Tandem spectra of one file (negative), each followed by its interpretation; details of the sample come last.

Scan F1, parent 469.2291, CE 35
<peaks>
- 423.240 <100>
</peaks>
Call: Ion formula probably C20H37O12-. A better scan would help confirm this. Some main peaks are unassigned, so the spectrum may be mixed. RT = 53.7 min

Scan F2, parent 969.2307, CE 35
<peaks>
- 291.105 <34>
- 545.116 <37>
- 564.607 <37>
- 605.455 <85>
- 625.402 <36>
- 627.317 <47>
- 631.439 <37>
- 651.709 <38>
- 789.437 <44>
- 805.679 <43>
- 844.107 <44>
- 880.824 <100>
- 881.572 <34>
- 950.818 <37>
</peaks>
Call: Ion formula probably C45H45O24-. Some main peaks are unassigned, so the spectrum may be mixed. RT = 53.7 min

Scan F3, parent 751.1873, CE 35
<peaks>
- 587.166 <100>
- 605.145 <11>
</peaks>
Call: Composition C37H35O17-; not identified further. A better scan would help confirm this. RT = 53.0 min

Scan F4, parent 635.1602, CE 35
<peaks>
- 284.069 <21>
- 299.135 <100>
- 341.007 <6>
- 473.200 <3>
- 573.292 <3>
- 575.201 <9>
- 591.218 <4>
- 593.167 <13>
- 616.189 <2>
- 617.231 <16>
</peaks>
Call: Ion formula probably C29H31O16-. A better scan would help confirm this. RT = 53.1 min

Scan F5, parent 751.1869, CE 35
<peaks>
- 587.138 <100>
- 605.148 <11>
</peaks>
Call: Ion C37H35O17-, likely [M-H]- of C37H36O17; structure open. RT = 53.0 min

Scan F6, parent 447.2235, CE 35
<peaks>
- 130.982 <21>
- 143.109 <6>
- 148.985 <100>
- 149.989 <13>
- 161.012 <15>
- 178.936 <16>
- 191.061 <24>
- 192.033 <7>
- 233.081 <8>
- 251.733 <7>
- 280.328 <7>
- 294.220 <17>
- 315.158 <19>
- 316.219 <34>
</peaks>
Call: Ion formula probably C21H35O10-. A better scan would help confirm this. Some main peaks are unassigned, so the spectrum may be mixed. RT = 53.4 min

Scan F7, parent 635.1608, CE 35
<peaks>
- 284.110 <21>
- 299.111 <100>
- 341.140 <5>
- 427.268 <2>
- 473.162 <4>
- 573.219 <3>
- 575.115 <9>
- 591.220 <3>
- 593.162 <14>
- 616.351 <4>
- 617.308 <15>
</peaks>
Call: Ion formula probably C29H31O16-. A better scan would help confirm this. RT = 53.1 min

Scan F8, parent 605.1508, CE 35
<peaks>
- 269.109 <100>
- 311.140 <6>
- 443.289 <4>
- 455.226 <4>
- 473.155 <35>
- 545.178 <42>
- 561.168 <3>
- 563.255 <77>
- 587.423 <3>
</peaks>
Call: Ion formula probably C28H29O15-. A better scan would help confirm this. Some main peaks are unassigned, so the spectrum may be mixed. RT = 53.4 min

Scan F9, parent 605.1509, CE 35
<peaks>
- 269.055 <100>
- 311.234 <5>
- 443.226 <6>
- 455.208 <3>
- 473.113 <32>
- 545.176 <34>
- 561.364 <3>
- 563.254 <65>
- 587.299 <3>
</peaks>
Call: Ion formula probably C28H29O15-. A better scan would help confirm this. Some main peaks are unassigned, so the spectrum may be mixed. RT = 53.8 min

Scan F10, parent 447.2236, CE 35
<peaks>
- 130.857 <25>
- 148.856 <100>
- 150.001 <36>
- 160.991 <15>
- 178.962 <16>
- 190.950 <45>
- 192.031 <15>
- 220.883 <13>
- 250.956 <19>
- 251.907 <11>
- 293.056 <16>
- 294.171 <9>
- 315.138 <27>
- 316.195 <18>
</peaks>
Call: Ion formula probably C21H35O10-. A better scan would help confirm this. Some main peaks are unassigned, so the spectrum may be mixed. RT = 53.3 min

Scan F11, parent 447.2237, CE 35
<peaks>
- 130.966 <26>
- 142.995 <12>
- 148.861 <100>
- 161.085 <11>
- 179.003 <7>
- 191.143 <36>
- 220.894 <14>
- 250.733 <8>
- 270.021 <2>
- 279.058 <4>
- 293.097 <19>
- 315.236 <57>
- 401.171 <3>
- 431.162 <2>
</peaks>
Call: Ion formula probably C21H35O10-. A better scan would help confirm this. Some main peaks are unassigned, so the spectrum may be mixed. RT = 53.2 min

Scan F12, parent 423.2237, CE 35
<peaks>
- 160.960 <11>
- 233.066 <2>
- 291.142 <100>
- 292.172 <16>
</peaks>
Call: Ion formula probably C19H35O10-. This ion alone may not settle the call. RT = 53.8 min

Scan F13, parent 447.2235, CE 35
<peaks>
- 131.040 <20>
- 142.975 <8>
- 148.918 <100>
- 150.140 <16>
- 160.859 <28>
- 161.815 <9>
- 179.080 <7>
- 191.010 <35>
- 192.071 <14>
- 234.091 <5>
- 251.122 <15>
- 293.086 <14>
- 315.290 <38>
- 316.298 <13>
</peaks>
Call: Ion formula probably C21H35O10-. Some main peaks are unassigned, so the spectrum may be mixed. RT = 53.3 min

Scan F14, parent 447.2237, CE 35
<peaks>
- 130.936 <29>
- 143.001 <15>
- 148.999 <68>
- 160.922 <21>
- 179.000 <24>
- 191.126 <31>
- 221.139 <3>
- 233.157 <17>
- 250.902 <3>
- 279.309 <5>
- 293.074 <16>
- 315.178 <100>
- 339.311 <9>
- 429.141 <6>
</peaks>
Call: Ion formula probably C21H35O10-. A better scan would help confirm this. Some main peaks are unassigned, so the spectrum may be mixed. RT = 52.7 min

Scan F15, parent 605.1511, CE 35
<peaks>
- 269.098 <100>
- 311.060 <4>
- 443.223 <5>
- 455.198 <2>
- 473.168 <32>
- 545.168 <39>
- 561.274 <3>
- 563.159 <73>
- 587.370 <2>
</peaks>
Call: Ion formula probably C28H29O15-. A better scan would help confirm this. Confidence 0.70. RT = 53.9 min.
Peak assignments: 269.098: C20H13O-

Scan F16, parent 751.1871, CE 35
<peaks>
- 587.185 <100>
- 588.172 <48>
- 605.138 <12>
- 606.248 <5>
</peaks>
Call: Composition C37H35O17-; not identified further. A better scan would help confirm this. Some main peaks are unassigned, so the spectrum may be mixed. RT = 53.1 min

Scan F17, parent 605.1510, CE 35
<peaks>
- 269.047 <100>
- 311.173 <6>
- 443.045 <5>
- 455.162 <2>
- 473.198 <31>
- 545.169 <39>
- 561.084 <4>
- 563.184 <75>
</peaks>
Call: Ion formula probably C28H29O15-. RT = 53.3 min

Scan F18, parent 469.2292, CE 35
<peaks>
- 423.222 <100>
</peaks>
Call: Ion formula probably C20H37O12-. RT = 53.8 min

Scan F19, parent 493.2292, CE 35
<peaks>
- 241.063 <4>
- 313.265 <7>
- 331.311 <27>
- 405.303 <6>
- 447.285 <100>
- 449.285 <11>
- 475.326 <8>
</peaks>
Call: Ion formula probably C22H37O12-. This ion alone may not settle the call. Some main peaks are unassigned, so the spectrum may be mixed. RT = 53.2 min

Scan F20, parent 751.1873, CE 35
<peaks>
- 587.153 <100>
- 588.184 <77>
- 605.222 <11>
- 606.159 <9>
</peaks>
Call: Composition C37H35O17-; not identified further. A better scan would help confirm this. RT = 53.1 min

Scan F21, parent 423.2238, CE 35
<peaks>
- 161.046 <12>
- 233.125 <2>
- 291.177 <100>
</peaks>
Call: Ion formula probably C19H35O10-. This ion alone may not settle the call. Some main peaks are unassigned, so the spectrum may be mixed. RT = 53.7 min

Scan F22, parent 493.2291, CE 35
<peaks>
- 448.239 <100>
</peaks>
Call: Ion formula probably C22H37O12-. This ion alone may not settle the call. Some main peaks are unassigned, so the spectrum may be mixed. RT = 53.3 min

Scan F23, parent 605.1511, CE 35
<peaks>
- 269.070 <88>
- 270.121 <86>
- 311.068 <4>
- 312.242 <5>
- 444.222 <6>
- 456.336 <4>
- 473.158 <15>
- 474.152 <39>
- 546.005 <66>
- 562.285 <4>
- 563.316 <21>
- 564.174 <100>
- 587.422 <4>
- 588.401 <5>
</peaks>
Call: Ion formula probably C28H29O15-. A better scan would help confirm this. Some main peaks are unassigned, so the spectrum may be mixed. RT = 53.2 min

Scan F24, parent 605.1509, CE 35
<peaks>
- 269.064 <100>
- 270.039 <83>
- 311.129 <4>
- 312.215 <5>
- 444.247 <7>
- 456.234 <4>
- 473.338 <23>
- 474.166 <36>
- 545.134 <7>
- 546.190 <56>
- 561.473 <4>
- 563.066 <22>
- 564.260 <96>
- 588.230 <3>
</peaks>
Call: Ion formula probably C28H29O15-. A better scan would help confirm this. Some main peaks are unassigned, so the spectrum may be mixed. RT = 53.2 min

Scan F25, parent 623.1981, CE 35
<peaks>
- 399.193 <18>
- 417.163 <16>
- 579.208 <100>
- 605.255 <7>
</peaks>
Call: Ion formula probably C29H35O15-. Confidence 0.87. RT = 53.8 min.
Peak assignments: 579.208: C28H35O13-

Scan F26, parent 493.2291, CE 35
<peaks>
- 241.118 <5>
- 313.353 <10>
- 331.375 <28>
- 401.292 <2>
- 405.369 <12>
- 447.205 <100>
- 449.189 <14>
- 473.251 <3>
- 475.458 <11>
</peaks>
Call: Ion formula probably C22H37O12-. This ion alone may not settle the call. Some main peaks are unassigned, so the spectrum may be mixed. RT = 53.3 min

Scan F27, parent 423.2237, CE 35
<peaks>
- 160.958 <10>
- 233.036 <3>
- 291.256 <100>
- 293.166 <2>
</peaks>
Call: Ion formula probably C19H35O10-. This ion alone may not settle the call. RT = 53.7 min

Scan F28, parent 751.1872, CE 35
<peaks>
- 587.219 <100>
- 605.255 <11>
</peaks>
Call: Composition C37H35O17-; not identified further. A better scan would help confirm this. Some main peaks are unassigned, so the spectrum may be mixed. RT = 53.0 min

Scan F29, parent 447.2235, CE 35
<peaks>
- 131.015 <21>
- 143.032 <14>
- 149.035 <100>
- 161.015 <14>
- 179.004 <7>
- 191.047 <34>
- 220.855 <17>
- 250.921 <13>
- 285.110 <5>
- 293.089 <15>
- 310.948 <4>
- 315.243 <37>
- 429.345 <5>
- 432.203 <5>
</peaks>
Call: Ion formula probably C21H35O10-. A better scan would help confirm this. Some main peaks are unassigned, so the spectrum may be mixed. RT = 53.2 min

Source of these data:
Listed for the study as a whole: Petroselinum crispum, blank sample
Instrument: LTQ-FT (Thermo Fisher Scientific)
Sample metadata: treatment: greenhouse grown, 15N labeled; tissue: shoot; organism: Petroselinum crispum; cultivar: Paramount
Dataset: LC-MS analysis of parsley
